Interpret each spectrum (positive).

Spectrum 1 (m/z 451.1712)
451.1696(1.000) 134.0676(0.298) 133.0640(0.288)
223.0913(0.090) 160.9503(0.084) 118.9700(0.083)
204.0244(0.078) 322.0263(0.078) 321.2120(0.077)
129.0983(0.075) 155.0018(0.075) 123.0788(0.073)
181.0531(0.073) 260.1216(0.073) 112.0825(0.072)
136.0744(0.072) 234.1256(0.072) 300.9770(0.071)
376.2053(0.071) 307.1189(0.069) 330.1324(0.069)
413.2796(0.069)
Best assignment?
Ion formula C24H28NaO7+; adduct and structure open. Another ion of the same compound would help confirm this. Observed at 4.2 min.

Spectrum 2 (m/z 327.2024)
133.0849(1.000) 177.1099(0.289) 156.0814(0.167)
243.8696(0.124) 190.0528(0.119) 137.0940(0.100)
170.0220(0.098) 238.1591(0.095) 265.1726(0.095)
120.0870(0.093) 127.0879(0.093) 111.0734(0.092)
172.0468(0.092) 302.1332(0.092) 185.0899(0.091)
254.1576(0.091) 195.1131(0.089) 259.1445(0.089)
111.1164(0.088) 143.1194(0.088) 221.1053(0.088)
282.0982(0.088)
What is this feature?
Likely heptaethylene glycol, OCCOCCOCCOCCOCCOCCOCCO (C14H30O8, [M+H]+). A better scan would help confirm this. Observed at 2.3 min.
Peak assignments: 133.0849 = C6H13O3+; 111.1164 = C8H15+
Possible structures for C14H30O8 [M+H]+ (probability): 0.89 heptaethylene glycol, OCCOCCOCCOCCOCCOCCOCCO; 0.11 not listed

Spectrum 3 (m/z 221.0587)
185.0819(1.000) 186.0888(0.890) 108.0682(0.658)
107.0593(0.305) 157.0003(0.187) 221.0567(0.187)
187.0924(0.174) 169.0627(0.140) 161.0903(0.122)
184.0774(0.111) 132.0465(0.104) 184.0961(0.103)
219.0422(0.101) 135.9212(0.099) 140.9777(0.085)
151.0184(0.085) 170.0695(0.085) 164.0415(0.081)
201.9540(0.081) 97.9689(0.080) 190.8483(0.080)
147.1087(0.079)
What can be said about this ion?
C10H10ClN4+; most likely C10H9ClN4 as [M+H]+. No structure assigned. Observed at 0.5 min.
Peak assignments: 221.0567 = precursor; 185.0819 = C10H9N4+ (loss of HCl); 170.0695 = C10H8N3+ (loss of H2ClN); 107.0593 = C6H7N2+
Possible structures for C10H9ClN4 [M+H]+ (probability): 0.22 4-N-(6-chloropyridazin-3-yl)benzene-1,4-diamine, Nc1ccc(Nc2ccc(Cl)nn2)cc1; 0.78 not listed

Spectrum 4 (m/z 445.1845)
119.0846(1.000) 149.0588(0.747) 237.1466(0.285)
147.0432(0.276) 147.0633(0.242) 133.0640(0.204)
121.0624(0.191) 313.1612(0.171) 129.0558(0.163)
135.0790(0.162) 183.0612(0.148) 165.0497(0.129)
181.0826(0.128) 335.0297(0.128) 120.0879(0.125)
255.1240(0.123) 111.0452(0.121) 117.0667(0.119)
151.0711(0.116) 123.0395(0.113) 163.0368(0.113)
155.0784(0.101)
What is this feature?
Tentative composition C24H29O8+. Observed at 3.6 min.
Peak assignments: 313.1612 = C16H25O6+; 255.1240 = C13H19O5+; 237.1466 = C14H21O3+; 149.0588 = C9H9O2+; 147.0432 = C9H7O2+; 135.0790 = C9H11O+; 133.0640 = C9H9O+; 119.0846 = C9H11+
Possible structures for C24H28O8 [M+H]+ (probability): 0.12 Cc1ccc(C2OC3COC(c4ccc(C)c(C(=O)O)c4)OC3C(C(O)CO)O2)cc1C (in silico); 0.03 Cc1ccc(C2OC3COC(c4ccc(C(=O)O)c(C)c4)OC3C(C(O)CO)O2)cc1C (in silico); 0.85 not listed

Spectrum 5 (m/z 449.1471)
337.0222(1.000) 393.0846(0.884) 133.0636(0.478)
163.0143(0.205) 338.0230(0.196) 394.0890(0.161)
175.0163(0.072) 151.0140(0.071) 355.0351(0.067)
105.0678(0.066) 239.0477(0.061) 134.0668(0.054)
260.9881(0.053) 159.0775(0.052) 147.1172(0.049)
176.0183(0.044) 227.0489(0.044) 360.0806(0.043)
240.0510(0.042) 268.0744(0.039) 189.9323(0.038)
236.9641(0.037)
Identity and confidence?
Tentative composition C19H31O8P2+. A better scan would help confirm this. Observed at 4.1 min.
Peak assignments: 393.0846 = C15H23O8P2+ (loss of C4H8); 337.0222 = C11H15O8P2+; 163.0143 = C5H8O4P+; 151.0140 = C4H8O4P+; 147.1172 = C11H15+; 133.0636 = C9H9O+
Possible structures for C19H30O8P2 [M+H]+ (probability): 0.32 CC(C)(C)c1ccc(OP2(=O)OCC3(COP(=O)(O)OC3)CO2)c(C(C)(C)C)c1; 0.68 not listed

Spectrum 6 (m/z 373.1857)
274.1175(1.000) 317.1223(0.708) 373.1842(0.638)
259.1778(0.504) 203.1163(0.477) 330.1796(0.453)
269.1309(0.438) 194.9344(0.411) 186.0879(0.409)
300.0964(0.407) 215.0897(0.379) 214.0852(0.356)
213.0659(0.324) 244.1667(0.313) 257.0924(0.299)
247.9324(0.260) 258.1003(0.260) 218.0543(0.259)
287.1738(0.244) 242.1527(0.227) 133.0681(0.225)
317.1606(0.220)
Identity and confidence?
C19H25N4O4+; most likely C19H24N4O4 as [M+H]+. No structure assigned. A better scan would help confirm this. Observed at 4.1 min.
Peak assignments: 373.1842 = precursor; 330.1796 = C18H24N3O3+ (loss of HNCO); 317.1606 = C16H21N4O3+ (loss of C3H4O); 317.1223 = C15H17N4O4+ (loss of C4H8); 300.0964 = C15H14N3O4+ (loss of C4H11N); 287.1738 = C17H23N2O2+ (loss of C2H2N2O2); 274.1175 = C14H16N3O3+ (loss of C5H9NO); 258.1003 = C17H12N3+; 257.0924 = C14H13N2O3+; 242.1527 = C16H20NO+; 218.0543 = C10H8N3O3+; 214.0852 = C13H12NO2+; 213.0659 = C12H9N2O2+; 203.1163 = C12H15N2O+

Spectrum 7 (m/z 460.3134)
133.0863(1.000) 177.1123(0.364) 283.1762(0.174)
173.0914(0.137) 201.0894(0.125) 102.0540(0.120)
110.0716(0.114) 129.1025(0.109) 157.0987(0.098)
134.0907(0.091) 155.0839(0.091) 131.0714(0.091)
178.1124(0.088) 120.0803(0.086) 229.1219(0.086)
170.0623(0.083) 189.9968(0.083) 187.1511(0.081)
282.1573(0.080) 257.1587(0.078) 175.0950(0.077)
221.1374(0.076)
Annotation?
Small ions: 120.0803 C8H10N+, 102.0540 C4H8NO2+. Observed at 2.5 min.

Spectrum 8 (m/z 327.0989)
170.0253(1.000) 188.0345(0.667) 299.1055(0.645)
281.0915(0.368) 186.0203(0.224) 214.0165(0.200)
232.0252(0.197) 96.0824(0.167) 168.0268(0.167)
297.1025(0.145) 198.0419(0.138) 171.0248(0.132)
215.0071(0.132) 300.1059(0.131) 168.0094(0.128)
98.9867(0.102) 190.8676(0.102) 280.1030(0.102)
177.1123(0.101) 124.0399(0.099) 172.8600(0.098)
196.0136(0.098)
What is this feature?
Neutral losses: CO to 299.1055. Small ions: 124.0399 C6H6NO2+. Observed at 1.3 min.

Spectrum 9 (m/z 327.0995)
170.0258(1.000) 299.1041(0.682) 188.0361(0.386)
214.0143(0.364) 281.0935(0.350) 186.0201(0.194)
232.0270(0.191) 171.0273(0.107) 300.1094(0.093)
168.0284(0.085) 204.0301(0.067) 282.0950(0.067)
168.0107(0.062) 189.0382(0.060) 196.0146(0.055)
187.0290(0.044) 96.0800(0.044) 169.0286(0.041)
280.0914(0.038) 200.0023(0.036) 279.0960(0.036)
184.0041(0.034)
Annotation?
Neutral losses: CO to 299.1041, CH2O2 to 281.0935. Observed at 1.0 min.

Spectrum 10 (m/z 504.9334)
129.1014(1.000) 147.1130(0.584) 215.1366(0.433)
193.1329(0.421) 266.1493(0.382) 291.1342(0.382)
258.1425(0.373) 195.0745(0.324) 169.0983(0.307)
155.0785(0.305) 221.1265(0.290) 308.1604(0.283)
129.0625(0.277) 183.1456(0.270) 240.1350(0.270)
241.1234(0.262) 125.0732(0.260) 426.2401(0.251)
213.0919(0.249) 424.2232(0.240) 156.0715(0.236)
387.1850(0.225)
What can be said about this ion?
Unknown. Observed at 2.4 min.

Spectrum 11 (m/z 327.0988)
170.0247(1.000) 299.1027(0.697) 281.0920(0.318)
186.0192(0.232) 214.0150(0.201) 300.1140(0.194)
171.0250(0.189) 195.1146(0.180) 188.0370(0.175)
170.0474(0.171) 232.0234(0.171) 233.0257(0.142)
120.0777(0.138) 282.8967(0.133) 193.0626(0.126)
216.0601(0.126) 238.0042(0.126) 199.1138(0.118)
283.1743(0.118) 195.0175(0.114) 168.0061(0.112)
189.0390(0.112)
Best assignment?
Neutral losses: CO to 299.1027, CH2O2 to 281.0920. Observed at 1.4 min.

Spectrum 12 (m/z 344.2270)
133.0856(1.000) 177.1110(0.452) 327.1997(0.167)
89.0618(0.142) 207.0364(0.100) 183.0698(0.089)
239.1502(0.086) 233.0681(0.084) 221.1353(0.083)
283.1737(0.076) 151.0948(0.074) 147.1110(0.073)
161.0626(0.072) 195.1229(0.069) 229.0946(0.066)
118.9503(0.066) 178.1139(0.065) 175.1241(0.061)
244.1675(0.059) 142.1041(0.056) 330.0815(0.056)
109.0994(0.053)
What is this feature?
Tentatively heptaethylene glycol, OCCOCCOCCOCCOCCOCCOCCO (C14H30O8, [M+NH4]+). Class: Organooxygen compounds. Observed at 2.3 min.
Peak assignments: 327.1997 = C14H31O8+ (loss of NH3); 283.1737 = C12H27O7+ (loss of C2H7NO); 195.1229 = C8H19O5+; 177.1110 = C8H17O4+; 151.0948 = C6H15O4+; 133.0856 = C6H13O3+
Possible structures for C14H30O8 [M+NH4]+ (probability): 0.58 heptaethylene glycol, OCCOCCOCCOCCOCCOCCOCCO; 0.42 not listed

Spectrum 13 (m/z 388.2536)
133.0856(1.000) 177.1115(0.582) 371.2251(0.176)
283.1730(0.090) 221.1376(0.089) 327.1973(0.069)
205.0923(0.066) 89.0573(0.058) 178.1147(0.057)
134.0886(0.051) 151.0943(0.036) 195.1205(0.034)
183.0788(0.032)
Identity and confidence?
Likely Octaethylene glycol, OCCOCCOCCOCCOCCOCCOCCOCCO (C16H34O9, [M+NH4]+). A better scan would help confirm this. Observed at 2.4 min.
Peak assignments: 371.2251 = C16H35O9+ (loss of NH3); 283.1730 = C12H27O7+; 177.1115 = C8H17O4+; 133.0856 = C6H13O3+
Possible structures for C16H34O9 [M+NH4]+ (probability): 0.76 Octaethylene glycol, OCCOCCOCCOCCOCCOCCOCCOCCO; 0.24 not listed

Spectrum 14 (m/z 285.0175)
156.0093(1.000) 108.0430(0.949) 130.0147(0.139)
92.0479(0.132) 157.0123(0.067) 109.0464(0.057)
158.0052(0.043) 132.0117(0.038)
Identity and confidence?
C10H10ClN4O2S+; most likely C10H9ClN4O2S as [M+H]+. No structure assigned. Class: Benzene and substituted derivatives. Observed at 2.7 min.
Peak assignments: 92.0479 = C6H6N+
Possible structures for C10H9ClN4O2S [M+H]+ (probability): 0.30 Sulfachloropyridazine, Nc1ccc(S(=O)(=O)Nc2ccc(Cl)nn2)cc1; 0.05 Sulfaclozine, Nc1ccc(S(=O)(=O)Nc2cncc(Cl)n2)cc1; 0.65 not listed

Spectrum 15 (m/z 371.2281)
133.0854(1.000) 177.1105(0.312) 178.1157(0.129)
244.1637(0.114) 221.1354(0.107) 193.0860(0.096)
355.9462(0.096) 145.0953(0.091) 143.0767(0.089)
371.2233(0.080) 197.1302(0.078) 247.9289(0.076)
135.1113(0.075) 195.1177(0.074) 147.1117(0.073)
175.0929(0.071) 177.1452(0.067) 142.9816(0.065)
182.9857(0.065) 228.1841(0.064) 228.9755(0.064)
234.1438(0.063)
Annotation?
Tentative composition C16H35O9+. A better scan would help confirm this. Observed at 2.4 min.
Peak assignments: 371.2233 = precursor; 195.1177 = C15H15+; 193.0860 = C11H13O3+; 177.1105 = C8H17O4+; 142.9816 = CH3O8+; 133.0854 = C6H13O3+

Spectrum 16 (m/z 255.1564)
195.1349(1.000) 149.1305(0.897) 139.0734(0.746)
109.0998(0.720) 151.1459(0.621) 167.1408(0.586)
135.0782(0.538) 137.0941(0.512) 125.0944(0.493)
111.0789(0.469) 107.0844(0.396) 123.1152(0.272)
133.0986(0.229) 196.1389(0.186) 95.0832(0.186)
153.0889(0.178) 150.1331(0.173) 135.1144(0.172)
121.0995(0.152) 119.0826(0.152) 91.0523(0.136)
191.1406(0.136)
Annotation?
Tentative composition C12H24NaO4+. Observed at 4.0 min.
Peak assignments: 195.1349 = C10H20NaO2+ (loss of C2H4O2); 191.1406 = C11H20NaO+ (loss of CH2O2 + H2O); 167.1408 = C9H20NaO+ (loss of C3H4O3); 153.0889 = C7H14NaO2+; 139.0734 = C6H12NaO2+; 137.0941 = C7H14NaO+; 135.0782 = C7H12NaO+; 107.0844 = C8H11+

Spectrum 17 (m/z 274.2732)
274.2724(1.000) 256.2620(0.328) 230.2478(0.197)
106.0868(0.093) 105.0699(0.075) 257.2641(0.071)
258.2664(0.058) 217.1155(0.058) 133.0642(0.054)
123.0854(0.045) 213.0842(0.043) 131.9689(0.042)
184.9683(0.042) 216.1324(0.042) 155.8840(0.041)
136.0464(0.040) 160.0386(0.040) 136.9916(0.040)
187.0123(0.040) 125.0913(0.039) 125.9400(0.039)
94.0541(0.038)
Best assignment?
Ion formula C16H36NO2+; adduct and structure open. Observed at 4.1 min.

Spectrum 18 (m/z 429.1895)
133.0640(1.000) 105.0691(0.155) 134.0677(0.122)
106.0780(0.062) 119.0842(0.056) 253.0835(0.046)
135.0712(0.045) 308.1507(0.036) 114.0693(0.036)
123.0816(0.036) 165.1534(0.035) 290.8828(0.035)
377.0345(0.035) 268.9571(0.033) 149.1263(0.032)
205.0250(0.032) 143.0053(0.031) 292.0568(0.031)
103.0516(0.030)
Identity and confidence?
Tentative composition C24H29O7+. Observed at 3.8 min.
Peak assignments: 253.0835 = C16H13O3+; 133.0640 = C9H9O+; 119.0842 = C9H11+; 105.0691 = C8H9+

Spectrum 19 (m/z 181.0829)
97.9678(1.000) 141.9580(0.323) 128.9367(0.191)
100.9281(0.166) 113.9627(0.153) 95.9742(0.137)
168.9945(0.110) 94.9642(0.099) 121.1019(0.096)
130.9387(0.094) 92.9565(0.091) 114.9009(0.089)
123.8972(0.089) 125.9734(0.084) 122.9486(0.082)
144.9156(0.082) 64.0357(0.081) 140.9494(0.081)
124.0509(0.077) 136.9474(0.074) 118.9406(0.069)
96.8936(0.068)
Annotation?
Likely inorganic or metal-containing ion. Observed at 0.8 min.

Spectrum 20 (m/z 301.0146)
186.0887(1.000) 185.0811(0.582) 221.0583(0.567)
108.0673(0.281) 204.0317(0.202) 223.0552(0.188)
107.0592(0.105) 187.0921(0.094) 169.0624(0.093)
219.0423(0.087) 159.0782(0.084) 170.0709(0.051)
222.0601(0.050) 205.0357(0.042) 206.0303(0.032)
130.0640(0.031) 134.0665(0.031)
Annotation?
Neutral losses: SO3 to 221.0583. Formula candidates: C10H10ClN4O3S+ 0.15. Observed at 0.6 min.

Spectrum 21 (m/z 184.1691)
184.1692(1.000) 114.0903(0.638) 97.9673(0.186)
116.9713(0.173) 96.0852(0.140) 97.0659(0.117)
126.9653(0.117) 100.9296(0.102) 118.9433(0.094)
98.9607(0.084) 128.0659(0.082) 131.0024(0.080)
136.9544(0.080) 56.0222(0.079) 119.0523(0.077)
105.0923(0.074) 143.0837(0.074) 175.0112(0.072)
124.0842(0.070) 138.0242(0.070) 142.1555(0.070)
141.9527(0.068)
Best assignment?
C11H22NO+; most likely C11H21NO as [M+H]+. No structure assigned. Observed at 3.8 min.

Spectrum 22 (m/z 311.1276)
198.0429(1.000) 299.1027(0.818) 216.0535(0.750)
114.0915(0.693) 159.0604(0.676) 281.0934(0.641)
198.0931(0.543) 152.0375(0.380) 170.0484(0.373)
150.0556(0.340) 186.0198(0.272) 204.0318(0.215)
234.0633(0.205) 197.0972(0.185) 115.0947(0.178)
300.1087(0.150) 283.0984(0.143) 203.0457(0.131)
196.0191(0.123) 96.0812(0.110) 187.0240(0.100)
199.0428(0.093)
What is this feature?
Small ions: 96.0812 C6H10N+. Observed at 1.0 min.

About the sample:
Source: Homo sapiens
MS platform: maXis
Method: organic extract, maXis
Material: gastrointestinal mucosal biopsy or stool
Dataset: Human dataset
Tags: Human, Gastrointestinal tract
